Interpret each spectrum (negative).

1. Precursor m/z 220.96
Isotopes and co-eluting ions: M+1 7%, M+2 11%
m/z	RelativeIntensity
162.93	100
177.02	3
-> The ion is C8H5Cl2O3-. The selected precursor is its M+2 isotope peak. tR 49.4 min. Energy setting: 35.

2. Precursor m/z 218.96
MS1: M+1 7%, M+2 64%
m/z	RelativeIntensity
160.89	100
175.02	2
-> Best ion formula, uncertain: C8H5Cl2O3-. A better scan would help confirm this. tR 49.4 min. Energy setting: 35.

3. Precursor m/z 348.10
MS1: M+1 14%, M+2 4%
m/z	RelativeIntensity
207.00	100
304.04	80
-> [M-H]- of C16H19N3O4S; a weak lead is Ampicillin, CC1(C)SC2C(NC(=O)C(N)c3ccccc3)C(=O)N2C1C(=O)O or something close to it. A better scan would help confirm this. tR 49.4 min. Energy setting: 35.
Chance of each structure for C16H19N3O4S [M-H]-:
Ampicillin, CC1(C)SC2C(NC(=O)C(N)c3ccccc3)C(=O)N2C1C(=O)O: 56%
CC1(C)SC2CN(NC(=O)Cc3ccccc3)C(=O)N2C1C(=O)O: 6%
Penicillin T, CC1(C)SC2C(NC(=O)Cc3ccc(N)cc3)C(=O)N2C1C(=O)O: 6%
cephradine, CC1=C(C(=O)O)N2C(=O)C(NC(=O)C(N)C3=CCC=CC3)C2SC1: 4%
something else: 28%

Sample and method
Listed for the study as a whole: Jatropha curcas, blank sample
MS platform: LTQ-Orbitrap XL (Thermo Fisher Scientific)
This injection: organism: Jatropha curcas; tissue: fruit; isolate: KDRI2022_SE15_JC0004; dev stage: stage 4
Title: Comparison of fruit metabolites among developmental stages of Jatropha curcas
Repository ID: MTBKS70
